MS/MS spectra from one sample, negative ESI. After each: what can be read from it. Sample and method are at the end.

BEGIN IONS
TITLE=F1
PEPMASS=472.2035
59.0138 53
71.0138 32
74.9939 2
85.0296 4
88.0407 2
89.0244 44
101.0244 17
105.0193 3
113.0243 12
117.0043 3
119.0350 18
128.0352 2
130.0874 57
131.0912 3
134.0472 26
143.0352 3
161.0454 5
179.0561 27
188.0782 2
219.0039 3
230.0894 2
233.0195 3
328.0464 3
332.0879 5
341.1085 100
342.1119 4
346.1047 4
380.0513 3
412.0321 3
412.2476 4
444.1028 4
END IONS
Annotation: Fragments with one fitting formula: 134.0472 C5H4N5-, 130.0874 C6H12NO2-, 119.0350 C4H7O4-, 113.0243 C5H5O3-, 101.0244 C4H5O3-, 89.0244 C3H5O3-, 71.0138 C3H3O2-, 59.0138 C2H3O2-. No formula scored well. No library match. Energy setting: 27.5.

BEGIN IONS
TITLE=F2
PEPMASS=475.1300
71.0137 14 C3H3O2-
72.9930 3
88.0402 5
89.0246 3
115.0037 41 C4H3O4-
132.0303 18
133.0143 100 C4H5O5-
341.1095 2
END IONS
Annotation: Tentative composition C16H27O16-. Confidence 0.51. Energy setting: 27.5.

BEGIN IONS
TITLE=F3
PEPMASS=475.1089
71.0137 16 C3H3O2-
72.9930 4 C2HO3-
89.0242 2
115.0037 43 C4H3O4-
133.0143 100 C4H5O5-
161.0242 3
269.0814 3
END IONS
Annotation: Tentative composition C19H23O14-. Confidence 0.66. Energy setting: 27.5.

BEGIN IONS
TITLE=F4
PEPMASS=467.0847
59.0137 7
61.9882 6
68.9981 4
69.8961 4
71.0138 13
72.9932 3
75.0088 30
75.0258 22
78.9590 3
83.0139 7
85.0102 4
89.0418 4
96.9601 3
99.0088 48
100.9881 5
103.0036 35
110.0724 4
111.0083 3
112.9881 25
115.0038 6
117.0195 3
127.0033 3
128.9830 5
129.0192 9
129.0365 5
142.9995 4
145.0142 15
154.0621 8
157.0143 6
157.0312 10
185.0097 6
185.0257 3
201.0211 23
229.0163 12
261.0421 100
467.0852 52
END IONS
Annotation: Fragments with one fitting formula: 157.0143 C6H5O5-, 154.0621 C6H8N3O2-, 145.0142 C5H5O5-, 115.0038 C4H3O4-, 103.0036 C3H3O4-, 99.0088 C4H3O3-, 83.0139 C4H3O2-, 75.0088 C2H3O3-, 71.0138 C3H3O2-, 59.0137 C2H3O2-. No formula scored well. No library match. Energy setting: 27.5.

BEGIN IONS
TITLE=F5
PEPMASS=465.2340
57.0345 10 C3H5O-
59.0138 52 C2H3O2-
61.9883 100
71.0138 24 C3H3O2-
73.0295 3
78.9189 3
85.0295 6 C4H5O2-
89.0244 29 C3H5O3-
93.0459 4
99.0452 10 C5H7O2-
101.0244 16 C4H5O3-
113.0246 11 C5H5O3-
119.0351 10 C4H7O4-
125.0245 25 C6H5O3-
125.0972 18 C8H13O-
130.0875 11
133.0297 6 C8H5O2-
155.1082 5 C9H15O2-
161.0456 6 C6H9O5-
167.0349 20 C8H7O4-
167.1081 5 C10H15O2-
179.0559 12 C6H11O6-
188.1193 7
197.0458 4 C9H9O5-
206.1302 6
225.1493 8 C13H21O3-
232.1092 5
235.0248 3
259.1185 6 C12H19O6-
303.0879 5
303.1436 4
334.1889 4
345.0619 7
405.2126 28 C19H33O9-
406.2144 3
429.2719 5
END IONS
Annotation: Tentative composition C21H37O11-. Confidence 0.68. Energy setting: 27.5.

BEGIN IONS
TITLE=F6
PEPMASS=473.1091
59.0138 9 C2H3O2-
71.0139 2
107.0137 2
117.0347 2
151.0038 4
239.0349 3
240.0422 5
267.0300 2
268.0376 100 C15H8O5-•
269.0448 26
473.1089 82 precursor
END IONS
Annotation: [M-H]- of C23H22O11; probably Apigenin 7-O-(6''-O-acetylglucoside), CC(=O)OCC1OC(Oc2cc(O)c3c(=O)cc(-c4ccc(O)cc4)oc3c2)C(O)C(O)C1O or a near isomer. Class: Flavonoids. Confidence 0.82. Energy setting: 27.5.
Chance of each structure for C23H22O11 [M-H]-: CC(=O)OCC1OC(Oc2ccc(-c3cc(=O)c4c(O)cc(O)cc4o3)cc2)C(O)C(O)C1O (in silico): 0.09 | Apigenin 7-O-(6''-O-acetylglucoside), CC(=O)OCC1OC(Oc2cc(O)c3c(=O)cc(-c4ccc(O)cc4)oc3c2)C(O)C(O)C1O: 0.08 | not listed: 0.83

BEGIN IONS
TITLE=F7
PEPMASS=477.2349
57.0344 6 C3H5O-
59.0138 61 C2H3O2-
60.9931 10 CHO3-
61.9883 22
71.0138 34 C3H3O2-
72.9931 47 C2HO3-
75.0089 7 C2H3O3-
85.0294 6 C4H5O2-
87.0087 5 C3H3O3-
88.0405 35
88.9880 70 C2HO4-
89.0245 29 C3H5O3-
90.9920 5
91.0037 7 C2H3O4-
101.0246 9 C4H5O3-
113.0244 5 C5H5O3-
114.0561 5
115.0038 36 C4H3O4-
115.0878 36
116.0720 8
119.0353 5 C4H7O4-
128.0355 4
132.0303 21
137.0253 6 C7H5O3-
139.0772 5 C8H11O2-
161.0449 5 C6H9O5-
202.1243 7
227.1190 11
245.1294 39
279.1248 8
315.1445 6 C15H23O7-
343.2138 6 C18H31O6-
361.2243 29 C18H33O7-
362.2076 31
433.2458 13 C21H37O9-
477.2369 100 precursor
END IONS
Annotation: Tentative composition C22H37O11-. Confidence 0.59. Energy setting: 27.5.

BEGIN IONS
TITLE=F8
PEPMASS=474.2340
55.0188 6 C3H3O-
58.0032 5
59.0138 54 C2H3O2-
61.9882 8
71.0137 38 C3H3O2-
73.0295 9 C3H5O2-
85.0294 12 C4H5O2-
89.0247 28 C3H5O3-
99.0091 10 C4H3O3-
101.0244 36 C4H5O3-
107.0539 7
111.0452 20 C6H7O2-
113.0245 19 C5H5O3-
115.0763 39 C6H11O2-
119.0352 8 C4H7O4-
126.0955 5
158.1184 13 C8H16NO2-
216.7752 8
342.3482 7
376.1632 8
474.2341 100 precursor
END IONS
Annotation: Tentative composition C22H36NO10-. Confidence 0.76. Energy setting: 27.5.

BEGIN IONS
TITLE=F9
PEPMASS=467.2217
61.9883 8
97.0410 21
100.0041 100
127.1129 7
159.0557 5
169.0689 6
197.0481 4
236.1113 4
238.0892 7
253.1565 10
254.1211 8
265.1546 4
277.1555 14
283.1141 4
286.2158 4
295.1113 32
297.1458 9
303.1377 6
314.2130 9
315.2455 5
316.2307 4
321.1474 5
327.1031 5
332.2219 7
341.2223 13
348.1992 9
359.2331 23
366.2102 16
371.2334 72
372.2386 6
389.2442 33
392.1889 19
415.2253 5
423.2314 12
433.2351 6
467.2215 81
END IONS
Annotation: Losses from the precursor: CO2 to 423.2314, C2H5NO2 to 392.1889. Fragments with one fitting formula: 127.1129 C8H15O-, 100.0041 C3H2NO3-, 97.0410 C4H5N2O-. No formula scored well. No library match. Energy setting: 27.5.

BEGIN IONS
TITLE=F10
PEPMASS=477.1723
58.0296 7 C2H4NO-
59.0137 8 C2H3O2-
71.0138 6 C3H3O2-
82.0296 1
83.0137 2 C4H3O2-
89.0244 53 C3H5O3-
100.0404 24 C4H6NO2-
101.0244 4 C4H5O3-
112.0405 3 C5H6NO2-
119.0348 2
125.0243 2 C6H5O3-
128.0351 1
138.0561 1
142.0513 2
146.1207 1
154.0508 1
166.0507 2 C8H8NO3-
184.0616 4 C8H10NO4-
202.0727 2
256.0830 5 C11H14NO6-
274.0933 11 C11H16NO7-
316.7280 1
477.1725 100 precursor
END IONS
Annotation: Tentatively (NAG)(anNAM)-None, CC(=O)NC1C(OC2C3COC(O3)C(NC(C)=O)C2OC(C)C(=O)O)OC(CO)C(O)C1O (C19H30N2O12, [M-H]-). Confidence 0.65. Energy setting: 27.5.
Chance of each structure for C19H30N2O12 [M-H]-: (NAG)(anNAM)-None, CC(=O)NC1C(OC2C3COC(O3)C(NC(C)=O)C2OC(C)C(=O)O)OC(CO)C(O)C1O: 0.65 | not listed: 0.35

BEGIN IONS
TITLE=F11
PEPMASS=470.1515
128.0354 100 C5H6NO3-
341.1082 2
END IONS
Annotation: C17H28NO14-; most likely C17H29NO14 as [M-H]-. No structure assigned. Confidence 0.81. Energy setting: 27.5.
Chance of each structure for C17H29NO14 [M-H]-: NC(CCC(=O)OCC1OC(OC2(CO)OC(CO)C(O)C2O)C(O)C(O)C1O)C(=O)O: 0.16 | NC(CCC(=O)OCC1(OC2OC(CO)C(O)C(O)C2O)OC(CO)C(O)C1O)C(=O)O: 0.12 | NC(CCC(=O)OC1C(O)C(CO)OC1(CO)OC1OC(CO)C(O)C(O)C1O)C(=O)O: 0.09 | NC(CCC(=O)OC1C(OC2(CO)OC(CO)C(O)C2O)OC(CO)C(O)C1O)C(=O)O (in silico): 0.05 | not listed: 0.58

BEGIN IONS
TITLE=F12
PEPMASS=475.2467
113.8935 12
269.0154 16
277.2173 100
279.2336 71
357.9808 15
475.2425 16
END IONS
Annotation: Candidate ion formulas, none certain: C23H40O8P- (score 0.70, explains 62%). The first would be C23H41O8P as [M-H]-. Under C23H40O8P-: main product ions: 279.2336 C18H31O2-, 277.2173 C18H29O2-. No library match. Energy setting: 27.5.

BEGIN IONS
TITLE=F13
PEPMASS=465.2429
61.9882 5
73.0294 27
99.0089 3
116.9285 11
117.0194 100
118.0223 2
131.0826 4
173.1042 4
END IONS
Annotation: Fragments with one fitting formula: 117.0194 C4H5O4-, 73.0294 C3H5O2-. No formula scored well. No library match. Energy setting: 27.5.

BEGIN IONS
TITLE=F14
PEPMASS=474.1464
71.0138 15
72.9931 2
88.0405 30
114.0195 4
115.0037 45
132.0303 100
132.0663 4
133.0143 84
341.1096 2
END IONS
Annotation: Fragments with one fitting formula: 115.0037 C4H3O4-, 88.0405 C3H6NO2-, 71.0138 C3H3O2-. No formula scored well. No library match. Energy setting: 27.5.

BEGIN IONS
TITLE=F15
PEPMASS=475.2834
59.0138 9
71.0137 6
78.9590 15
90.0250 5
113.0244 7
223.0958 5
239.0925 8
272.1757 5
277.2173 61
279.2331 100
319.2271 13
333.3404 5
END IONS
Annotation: Fragments with one fitting formula: 113.0244 C5H5O3-, 71.0137 C3H3O2-, 59.0138 C2H3O2-. No formula scored well. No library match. Energy setting: 27.5.

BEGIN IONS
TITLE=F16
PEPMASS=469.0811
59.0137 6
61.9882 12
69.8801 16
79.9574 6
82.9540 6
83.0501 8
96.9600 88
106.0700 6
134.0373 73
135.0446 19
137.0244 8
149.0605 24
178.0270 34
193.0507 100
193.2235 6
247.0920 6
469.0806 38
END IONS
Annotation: Fragments with one fitting formula: 83.0501 C5H7O-, 59.0137 C2H3O2-. No formula scored well. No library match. Energy setting: 27.5.

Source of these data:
Source given for the study: Pinellia ternata
Acquired on: Q Exactive
Data set: Reference metabolome of Pinellia ternata, several tissues, redundant spectra removed
